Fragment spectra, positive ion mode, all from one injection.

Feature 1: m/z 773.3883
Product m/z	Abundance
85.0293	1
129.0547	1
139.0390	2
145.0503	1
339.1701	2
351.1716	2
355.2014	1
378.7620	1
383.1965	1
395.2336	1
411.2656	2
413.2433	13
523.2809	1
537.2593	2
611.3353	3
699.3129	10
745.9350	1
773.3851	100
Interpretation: Precursor loses C6H10O5 to 611.3353. Fragments with one fitting formula: 139.0390 C7H7O3+, 129.0547 C6H9O3+. No formula scored well. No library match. tR 5.1 min.

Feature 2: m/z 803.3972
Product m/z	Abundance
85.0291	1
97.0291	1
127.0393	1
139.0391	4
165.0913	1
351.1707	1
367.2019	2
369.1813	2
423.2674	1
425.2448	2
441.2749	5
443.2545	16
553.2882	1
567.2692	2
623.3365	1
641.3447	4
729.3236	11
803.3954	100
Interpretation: Precursor loses C6H10O5 to 641.3447. Fragments with one fitting formula: 139.0391 C7H7O3+. No formula scored well. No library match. tR 5.1 min.

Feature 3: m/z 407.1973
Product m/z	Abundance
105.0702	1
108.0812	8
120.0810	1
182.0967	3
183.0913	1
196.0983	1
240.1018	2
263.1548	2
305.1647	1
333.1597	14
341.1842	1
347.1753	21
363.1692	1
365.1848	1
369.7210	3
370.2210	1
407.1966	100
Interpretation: Precursor loses C2H4O2 to 347.1753. Fragments with one fitting formula: 108.0812 C7H10N+, 105.0702 C8H9+. Tentative formulas, best first: C24H27N2O4+ 0.34. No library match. tR 5.2 min.

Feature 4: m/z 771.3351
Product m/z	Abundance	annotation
139.0390	12	C7H7O3+
305.1647	4	C20H21N2O+
323.1753	3	C20H23N2O2+
348.1843	2	C22H24N2O2+•
349.1910	7	C22H25N2O2+
351.1702	5	C21H23N2O3+
365.1861	5	C22H25N2O3+
383.1964	8	C22H27N2O4+
409.2122	19	C24H29N2O4+
411.1917	12	C23H27N2O5+
489.1998	2	C25H31NO9+•
531.2496	6	C31H35N2O6+
559.2434	4	C32H35N2O7+
571.2686	2	C35H39O7+
591.2700	5	C33H39N2O8+
609.2805	15	C33H41N2O9+
753.3221	2	C39H49N2O13+ loss of H2O
771.3327	100	C39H51N2O14+ precursor
Interpretation: Ion formula probably C39H51N2O14+. tR 5.2 min.

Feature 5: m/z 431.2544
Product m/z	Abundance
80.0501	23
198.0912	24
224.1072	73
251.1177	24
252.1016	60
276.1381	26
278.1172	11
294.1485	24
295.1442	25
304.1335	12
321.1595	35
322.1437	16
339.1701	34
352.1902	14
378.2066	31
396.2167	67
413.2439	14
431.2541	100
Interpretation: Reads as calcium adduct ion (CaC18H39N4O5+). tR 5.2 min.

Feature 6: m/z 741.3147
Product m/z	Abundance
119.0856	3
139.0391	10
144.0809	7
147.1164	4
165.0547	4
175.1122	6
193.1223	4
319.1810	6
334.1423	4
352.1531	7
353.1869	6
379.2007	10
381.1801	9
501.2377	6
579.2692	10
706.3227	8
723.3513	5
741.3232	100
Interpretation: Fragments with one fitting formula: 144.0809 C10H10N+, 139.0391 C7H7O3+, 119.0856 C9H11+. No formula scored well. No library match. tR 5.2 min.

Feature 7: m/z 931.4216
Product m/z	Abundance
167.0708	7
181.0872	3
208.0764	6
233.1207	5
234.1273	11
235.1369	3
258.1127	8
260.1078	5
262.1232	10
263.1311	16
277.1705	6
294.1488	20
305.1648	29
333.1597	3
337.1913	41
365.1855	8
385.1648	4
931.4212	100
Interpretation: Fragments with one fitting formula: 167.0708 C9H11O3+. No formula scored well. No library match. tR 5.2 min.

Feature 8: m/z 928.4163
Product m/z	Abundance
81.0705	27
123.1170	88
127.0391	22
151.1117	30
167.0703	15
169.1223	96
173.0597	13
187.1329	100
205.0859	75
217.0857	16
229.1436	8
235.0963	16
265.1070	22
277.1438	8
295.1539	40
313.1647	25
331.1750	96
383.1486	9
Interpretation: Fragments with one fitting formula: 169.1223 C10H17O2+, 151.1117 C10H15O+, 127.0391 C6H7O3+, 123.1170 C9H15+. No formula scored well. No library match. tR 5.3 min.

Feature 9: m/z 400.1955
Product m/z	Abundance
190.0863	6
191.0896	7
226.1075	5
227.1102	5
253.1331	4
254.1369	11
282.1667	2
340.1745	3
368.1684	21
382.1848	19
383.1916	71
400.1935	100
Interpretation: Precursor loses H2O to 382.1848, CH4O to 368.1684, C6H10O4 to 254.1369. Tentative formulas, best first: C17H31NNaO8+ 0.15. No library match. tR 5.3 min.

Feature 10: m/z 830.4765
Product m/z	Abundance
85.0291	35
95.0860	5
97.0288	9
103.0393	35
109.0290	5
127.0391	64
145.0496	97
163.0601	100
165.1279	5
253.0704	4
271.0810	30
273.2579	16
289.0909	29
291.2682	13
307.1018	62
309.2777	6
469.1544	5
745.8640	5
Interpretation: Fragments with one fitting formula: 163.0601 C6H11O5+, 145.0496 C6H9O4+, 127.0391 C6H7O3+, 109.0290 C6H5O2+, 103.0393 C4H7O3+, 97.0288 C5H5O2+, 95.0860 C7H11+. Possible markers: 163.0601 (hexose oxonium). No formula scored well. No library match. tR 5.4 min.

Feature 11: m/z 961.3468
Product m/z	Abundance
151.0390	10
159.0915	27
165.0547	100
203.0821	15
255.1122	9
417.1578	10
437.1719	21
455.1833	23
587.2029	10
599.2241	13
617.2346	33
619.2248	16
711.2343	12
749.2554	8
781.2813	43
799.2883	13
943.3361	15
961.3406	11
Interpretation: Precursor loses H2O to 943.3361. Fragments with one fitting formula: 159.0915 C10H11N2+. Possible markers: 159.0915 (tryptophan immonium). No formula scored well. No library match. tR 5.4 min.

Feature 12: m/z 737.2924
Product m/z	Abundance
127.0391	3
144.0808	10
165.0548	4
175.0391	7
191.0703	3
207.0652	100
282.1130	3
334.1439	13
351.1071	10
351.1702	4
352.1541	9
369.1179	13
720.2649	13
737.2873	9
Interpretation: Precursor loses NH3 to 720.2649. Tentative formulas, best first: C38H45N2O13+ 0.54. Top candidate: [M+NH4]+ of C38H41NO13. Under C38H45N2O13+: main product ions: 720.2649 C38H42NO13+, 369.1179 C17H21O9+, 352.1541 C21H22NO4+, 351.1071 C17H19O8+, 334.1439 C21H20NO3+, 207.0652 C11H11O4+, 175.0391 C10H7O3+, 144.0808 C10H10N+. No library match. tR 5.4 min.

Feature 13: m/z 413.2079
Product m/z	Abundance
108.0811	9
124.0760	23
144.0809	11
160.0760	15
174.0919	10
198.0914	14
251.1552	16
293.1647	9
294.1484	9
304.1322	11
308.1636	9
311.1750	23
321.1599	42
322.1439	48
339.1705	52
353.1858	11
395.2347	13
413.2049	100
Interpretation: Precursor loses C2H4O2 to 353.1858, C3H9NO2 to 322.1439, C6H10O5 to 251.1552. Fragments with one fitting formula: 144.0809 C10H10N+, 124.0760 C7H10NO+, 108.0811 C7H10N+. Tentative formulas, best first: C23H29N2O5+ 0.21. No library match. tR 5.4 min.

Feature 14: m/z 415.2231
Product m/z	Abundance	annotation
110.0968	2	C7H12N+
152.0706	3	C8H10NO2+
153.0785	2	C8H11NO2+•
154.0863	2	C8H12NO2+
164.0705	1	C9H10NO2+
174.1277	3	C12H16N+
202.1226	7	C13H16NO+
203.1306	1
204.1384	1	C13H18NO+
220.1328	1	C13H18NO2+
240.1015	2	C15H14NO2+
262.1436	8	C15H20NO3+
292.1327	1
320.1649	2	C21H22NO2+ loss of C2H9NO3
337.1909	4	C21H25N2O2+ loss of C2H6O3
338.1749	19	C21H24NO3+ loss of C2H7NO2
355.2015	13	C21H27N2O3+ loss of C2H4O2
415.2217	100	C23H31N2O5+ precursor
Interpretation: Ion formula probably C23H31N2O5+. tR 5.4 min.

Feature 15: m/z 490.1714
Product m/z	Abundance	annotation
85.0290	8	C4H5O2+
238.0859	7	C15H12NO2+
250.0855	7	C16H12NO2+
266.0808	4	C16H12NO3+
268.0964	4
278.0812	10	C17H12NO3+
292.0959	7
296.0917	100	C17H14NO4+
310.1076	18	C18H16NO4+
328.1180	13	C18H18NO5+
Interpretation: Ion formula probably C24H28NO10+. tR 5.4 min.

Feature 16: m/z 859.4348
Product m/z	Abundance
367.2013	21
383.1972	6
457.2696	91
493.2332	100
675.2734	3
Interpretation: Ion formula probably C42H67O18+. This scan alone may not settle the call. tR 5.5 min.

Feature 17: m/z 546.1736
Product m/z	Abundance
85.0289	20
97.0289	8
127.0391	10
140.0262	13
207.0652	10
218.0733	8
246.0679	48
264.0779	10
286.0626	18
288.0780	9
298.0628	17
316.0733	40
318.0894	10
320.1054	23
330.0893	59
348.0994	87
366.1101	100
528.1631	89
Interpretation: Precursor loses H2O to 528.1631, C6H12O6 to 366.1101. Fragments with one fitting formula: 127.0391 C6H7O3+, 97.0289 C5H5O2+, 85.0289 C4H5O2+. Tentative formulas, best first: C28H29NNaO9+ 0.45. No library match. tR 5.5 min.

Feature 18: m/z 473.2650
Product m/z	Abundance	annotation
155.1067	3
174.0914	3
269.1644	3
279.1496	9	C18H19N2O+
284.1860	4	C15H26NO4+
296.1868	8	C16H26NO4+
297.1578	5
307.1434	5
353.2227	5	C22H29N2O2+
371.2339	11	C22H31N2O3+
381.2173	3
382.1891	8
397.2499	3	C24H33N2O3+ loss of C2H4O3
399.1898	7
399.2353	11
455.2513	6
456.2616	86	C26H36N2O5+•
473.2623	100	C26H37N2O6+ precursor
Interpretation: C26H37N2O6+; most likely C26H36N2O6 as [M+H]+. No structure assigned. tR 5.5 min.

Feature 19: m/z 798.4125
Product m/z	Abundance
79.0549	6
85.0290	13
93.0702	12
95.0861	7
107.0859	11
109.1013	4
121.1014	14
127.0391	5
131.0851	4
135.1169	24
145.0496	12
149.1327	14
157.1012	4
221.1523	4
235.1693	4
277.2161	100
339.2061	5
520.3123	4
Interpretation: Fragments with one fitting formula: 149.1327 C11H17+, 145.0496 C6H9O4+, 135.1169 C10H15+, 121.1014 C9H13+, 107.0859 C8H11+, 93.0702 C7H9+. No formula scored well. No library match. tR 5.6 min.

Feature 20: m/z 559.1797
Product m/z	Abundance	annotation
102.8621	2
114.0122	2
185.0431	2	C6H10NaO5+
201.0531	5	C10H10NaO3+
203.0528	2	C6H12NaO6+
215.0686	2	C11H12NaO3+
233.0788	6	C11H14NaO4+
363.1068	2	C18H19O8+
365.0998	9	C19H18NaO6+
395.1312	38	C17H24NaO9+
397.1259	12	C20H22NaO7+
413.6974	2
550.3946	2
559.1801	100	C26H32NaO12+ precursor
Interpretation: Ion formula probably C26H32NaO12+. tR 5.6 min.

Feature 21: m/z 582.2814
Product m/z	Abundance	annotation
140.0703	3
313.1178	7	C17H17N2O4+
325.1179	19	C18H17N2O4+
335.1023	12	C19H15N2O4+
353.1129	100	C19H17N2O5+
385.1390	33	C20H21N2O6+
409.1756	35	C23H25N2O5+
441.2018	9	C24H29N2O6+
476.1825	5
494.1920	28	C26H28N3O7+ loss of C5H12O
550.2547	29	C30H36N3O7+ loss of CH4O
582.2805	23	C31H40N3O8+ precursor
Interpretation: Ion formula probably C31H40N3O8+. This ion alone may not settle the call. tR 5.6 min.

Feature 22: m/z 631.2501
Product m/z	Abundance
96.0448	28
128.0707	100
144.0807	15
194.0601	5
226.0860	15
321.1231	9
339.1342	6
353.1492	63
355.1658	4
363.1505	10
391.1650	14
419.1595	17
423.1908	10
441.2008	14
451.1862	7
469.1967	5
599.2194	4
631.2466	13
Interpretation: Fragments with one fitting formula: 144.0807 C10H10N+, 128.0707 C6H10NO2+, 96.0448 C5H6NO+. Tentative formulas, best first: C31H39N2O12+ 0.25. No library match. tR 5.6 min.

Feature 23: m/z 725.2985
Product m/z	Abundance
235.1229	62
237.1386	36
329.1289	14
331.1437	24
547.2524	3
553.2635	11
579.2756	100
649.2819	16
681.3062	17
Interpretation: Ion formula probably C33H50NaO16+. This ion alone may not settle the call. tR 5.6 min.

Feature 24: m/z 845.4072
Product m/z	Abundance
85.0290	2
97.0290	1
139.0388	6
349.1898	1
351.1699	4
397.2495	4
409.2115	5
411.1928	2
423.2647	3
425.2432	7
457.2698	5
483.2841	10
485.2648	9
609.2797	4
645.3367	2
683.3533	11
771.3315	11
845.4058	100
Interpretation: Ion formula probably C46H62NaO13+. This ion alone may not settle the call. tR 5.7 min.

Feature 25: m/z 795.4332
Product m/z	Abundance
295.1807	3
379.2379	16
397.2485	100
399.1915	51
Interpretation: Ion formula probably C42H65O14+. What was isolated is the M+2 isotope of that ion. tR 5.7 min.

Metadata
Sample origin: Hedera canariensis
Instrument: Orbitrap Fusion
Setting: botanical garden, adult live plants
Material: leaf
Dataset: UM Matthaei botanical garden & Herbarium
Keywords: Plant peptides
